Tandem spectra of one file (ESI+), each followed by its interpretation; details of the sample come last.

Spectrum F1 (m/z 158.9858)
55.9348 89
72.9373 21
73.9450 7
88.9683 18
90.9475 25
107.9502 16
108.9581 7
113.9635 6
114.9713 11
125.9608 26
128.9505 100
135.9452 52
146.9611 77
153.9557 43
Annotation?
Reads as inorganic or metal-containing ion. Observed at 4.4 min.

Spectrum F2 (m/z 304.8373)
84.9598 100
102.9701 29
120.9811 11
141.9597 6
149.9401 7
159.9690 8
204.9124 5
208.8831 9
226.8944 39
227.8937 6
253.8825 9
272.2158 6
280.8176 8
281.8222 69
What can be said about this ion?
Reads as inorganic or metal-containing ion. Observed at 0.5 min.

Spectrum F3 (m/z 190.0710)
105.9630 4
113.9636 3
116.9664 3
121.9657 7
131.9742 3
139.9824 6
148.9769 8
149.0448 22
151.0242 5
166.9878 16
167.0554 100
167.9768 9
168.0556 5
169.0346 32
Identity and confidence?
Reads as siloxane background ion. Observed at 4.3 min.

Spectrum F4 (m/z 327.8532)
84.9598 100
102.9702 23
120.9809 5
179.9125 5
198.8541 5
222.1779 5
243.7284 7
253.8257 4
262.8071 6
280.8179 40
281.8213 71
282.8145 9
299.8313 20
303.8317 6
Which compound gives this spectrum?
Reads as inorganic or metal-containing ion. Observed at 0.5 min.

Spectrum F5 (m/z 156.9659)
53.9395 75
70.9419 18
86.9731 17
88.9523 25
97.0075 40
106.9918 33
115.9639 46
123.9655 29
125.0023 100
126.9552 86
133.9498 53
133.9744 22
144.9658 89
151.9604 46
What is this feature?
Reads as inorganic or metal-containing ion. Observed at 2.9 min.

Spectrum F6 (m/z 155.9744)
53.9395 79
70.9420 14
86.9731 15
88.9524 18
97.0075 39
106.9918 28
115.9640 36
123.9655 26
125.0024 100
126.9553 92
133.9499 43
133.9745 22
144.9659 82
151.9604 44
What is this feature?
Reads as inorganic or metal-containing ion. Observed at 0.8 min.

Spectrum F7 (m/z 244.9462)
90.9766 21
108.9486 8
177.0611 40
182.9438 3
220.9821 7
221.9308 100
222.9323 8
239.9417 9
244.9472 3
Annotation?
Reads as inorganic or metal-containing ion. Observed at 0.2 min.

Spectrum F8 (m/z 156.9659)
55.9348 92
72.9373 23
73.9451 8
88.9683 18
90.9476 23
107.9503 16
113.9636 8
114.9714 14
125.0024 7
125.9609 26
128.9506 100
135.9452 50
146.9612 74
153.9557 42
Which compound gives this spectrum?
Reads as inorganic or metal-containing ion. Observed at 2.6 min.

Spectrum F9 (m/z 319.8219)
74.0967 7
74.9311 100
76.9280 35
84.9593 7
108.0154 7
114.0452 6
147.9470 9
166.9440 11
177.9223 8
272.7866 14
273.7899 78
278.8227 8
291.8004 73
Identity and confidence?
Reads as inorganic or metal-containing ion. Observed at 0.5 min.

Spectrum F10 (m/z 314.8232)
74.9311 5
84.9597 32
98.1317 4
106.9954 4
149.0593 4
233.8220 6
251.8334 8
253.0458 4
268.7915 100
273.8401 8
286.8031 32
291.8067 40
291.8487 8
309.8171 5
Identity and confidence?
Reads as inorganic or metal-containing ion. Observed at 0.5 min.

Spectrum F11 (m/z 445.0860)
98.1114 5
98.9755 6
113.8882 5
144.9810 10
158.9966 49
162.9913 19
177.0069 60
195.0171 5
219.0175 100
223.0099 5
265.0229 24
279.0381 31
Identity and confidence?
Neutral losses: C6H12O6 to 265.0229. Candidate ion formulas, none certain: C11H27O14P2+, score 0.32. Observed at 0.3 min.

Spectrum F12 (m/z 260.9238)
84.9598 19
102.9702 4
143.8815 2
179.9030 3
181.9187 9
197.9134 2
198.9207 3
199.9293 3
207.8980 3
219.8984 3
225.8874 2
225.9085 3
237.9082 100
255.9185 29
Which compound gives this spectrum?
Reads as inorganic or metal-containing ion. Observed at 2.4 min.

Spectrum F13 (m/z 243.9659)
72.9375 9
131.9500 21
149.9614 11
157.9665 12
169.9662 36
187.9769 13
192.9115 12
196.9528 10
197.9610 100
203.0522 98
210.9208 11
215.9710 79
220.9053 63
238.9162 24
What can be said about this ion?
Reads as inorganic or metal-containing ion. Observed at 0.3 min.

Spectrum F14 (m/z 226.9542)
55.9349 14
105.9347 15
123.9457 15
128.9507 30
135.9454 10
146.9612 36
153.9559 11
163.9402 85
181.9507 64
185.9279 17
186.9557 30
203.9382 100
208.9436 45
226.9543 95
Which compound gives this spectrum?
Reads as inorganic or metal-containing ion. Observed at 1.5 min.

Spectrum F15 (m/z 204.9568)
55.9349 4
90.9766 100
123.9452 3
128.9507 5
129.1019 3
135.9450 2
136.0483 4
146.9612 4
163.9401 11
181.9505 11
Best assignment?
Reads as inorganic or metal-containing ion. Observed at 0.2 min.

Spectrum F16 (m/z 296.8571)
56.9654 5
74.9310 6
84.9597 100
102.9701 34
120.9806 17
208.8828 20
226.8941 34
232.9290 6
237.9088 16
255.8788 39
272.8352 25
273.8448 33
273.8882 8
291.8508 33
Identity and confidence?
Reads as inorganic or metal-containing ion. Observed at 0.5 min.

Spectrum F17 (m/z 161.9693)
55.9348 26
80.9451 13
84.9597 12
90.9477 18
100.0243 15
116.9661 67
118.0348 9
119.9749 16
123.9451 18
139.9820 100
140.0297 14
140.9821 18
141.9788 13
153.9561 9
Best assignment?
Reads as inorganic or metal-containing ion. Observed at 4.1 min.

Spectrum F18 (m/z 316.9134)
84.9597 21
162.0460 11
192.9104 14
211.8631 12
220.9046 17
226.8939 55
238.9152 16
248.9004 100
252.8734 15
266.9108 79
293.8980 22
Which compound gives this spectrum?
Reads as inorganic or metal-containing ion. Observed at 4.6 min.

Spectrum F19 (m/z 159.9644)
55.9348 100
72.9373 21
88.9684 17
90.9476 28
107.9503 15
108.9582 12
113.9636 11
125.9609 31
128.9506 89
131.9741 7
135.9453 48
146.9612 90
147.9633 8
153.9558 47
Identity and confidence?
Reads as inorganic or metal-containing ion. Observed at 3.9 min.

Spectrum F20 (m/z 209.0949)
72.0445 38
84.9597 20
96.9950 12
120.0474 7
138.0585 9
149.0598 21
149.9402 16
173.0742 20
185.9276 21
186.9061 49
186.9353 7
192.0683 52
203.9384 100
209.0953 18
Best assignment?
Neutral losses: NH3 to 192.0683, 2 H2O to 173.0742. Observed at 0.5 min.

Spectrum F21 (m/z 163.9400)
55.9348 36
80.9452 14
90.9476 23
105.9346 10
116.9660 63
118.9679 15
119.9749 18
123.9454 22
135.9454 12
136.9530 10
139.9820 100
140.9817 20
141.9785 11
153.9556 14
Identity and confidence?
Reads as inorganic or metal-containing ion. Observed at 1.8 min.

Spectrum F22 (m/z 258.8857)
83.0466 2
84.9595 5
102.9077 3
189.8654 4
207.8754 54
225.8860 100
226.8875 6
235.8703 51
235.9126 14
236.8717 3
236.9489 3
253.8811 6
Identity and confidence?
Reads as iron adduct ion (Fe2C4H5NO5+). Observed at 2.8 min.

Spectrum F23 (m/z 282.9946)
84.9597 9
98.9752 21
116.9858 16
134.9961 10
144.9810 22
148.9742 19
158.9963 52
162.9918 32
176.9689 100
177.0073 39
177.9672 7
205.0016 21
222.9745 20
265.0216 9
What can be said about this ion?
Neutral losses: C2H4O2 to 222.9745. Observed at 0.3 min.

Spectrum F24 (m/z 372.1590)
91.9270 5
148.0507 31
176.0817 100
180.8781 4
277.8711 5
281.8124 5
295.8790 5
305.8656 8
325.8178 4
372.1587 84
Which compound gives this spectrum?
[M+H]+ of C19H22ClN5O; best candidate, uncertain: Trazodone, O=c1n(CCCN2CCN(c3cccc(Cl)c3)CC2)nc2ccccn12. Likely class: Diazinanes. Observed at 4.2 min.
Candidates for C19H22ClN5O [M+H]+, with the chance of each: 0.64 Trazodone, O=c1n(CCCN2CCN(c3cccc(Cl)c3)CC2)nc2ccccn12; 0.03 O=c1n(CCCN2CCN(c3ccc(Cl)cc3)CC2)nc2ccccn12; 0.33 none of these
Fragment ions: 372.1587 = C19H23ClN5O+ (precursor); 176.0817 = C9H10N3O+; 148.0507 = C7H6N3O+

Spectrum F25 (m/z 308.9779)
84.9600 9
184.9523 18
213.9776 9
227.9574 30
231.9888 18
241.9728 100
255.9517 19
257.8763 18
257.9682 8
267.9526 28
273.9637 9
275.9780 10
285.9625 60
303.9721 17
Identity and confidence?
Reads as inorganic or metal-containing ion. Observed at 0.4 min.

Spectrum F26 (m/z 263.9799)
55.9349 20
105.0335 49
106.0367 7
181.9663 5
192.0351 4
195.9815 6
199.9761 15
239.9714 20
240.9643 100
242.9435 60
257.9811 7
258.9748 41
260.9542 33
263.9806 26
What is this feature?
Reads as inorganic or metal-containing ion. Observed at 4.3 min.

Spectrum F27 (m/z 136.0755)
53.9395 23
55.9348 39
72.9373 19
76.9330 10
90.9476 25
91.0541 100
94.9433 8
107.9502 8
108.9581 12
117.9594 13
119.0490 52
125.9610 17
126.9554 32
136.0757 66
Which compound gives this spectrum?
The ion is C8H10NO+. This scan alone may not settle the call. Observed at 0.4 min.

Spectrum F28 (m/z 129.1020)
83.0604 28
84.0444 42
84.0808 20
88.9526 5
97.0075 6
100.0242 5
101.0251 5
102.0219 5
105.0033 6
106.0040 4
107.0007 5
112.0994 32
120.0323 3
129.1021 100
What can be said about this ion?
Tentative composition C6H13N2O+. This scan alone may not settle the call. Observed at 0.3 min.
Fragment ions: 129.1021 = C6H13N2O+ (precursor); 84.0808 = C5H10N+ (loss of CH3NO); 84.0444 = C4H6NO+ (loss of C2H7N); 83.0604 = C4H7N2+ (loss of C2H6O)

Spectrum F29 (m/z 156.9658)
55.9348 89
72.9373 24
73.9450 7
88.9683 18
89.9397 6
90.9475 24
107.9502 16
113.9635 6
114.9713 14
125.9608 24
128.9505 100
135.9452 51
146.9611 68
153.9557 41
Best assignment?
Reads as inorganic or metal-containing ion. Observed at 3.4 min.

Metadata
Species: Homo sapiens
MS platform: Q Exactive
Extract: 80% ethanol
Method: Luna 1.6 um C18 PS
Material: serum (NIST SRM 1950)
Dose: dilution factor 125
Dataset: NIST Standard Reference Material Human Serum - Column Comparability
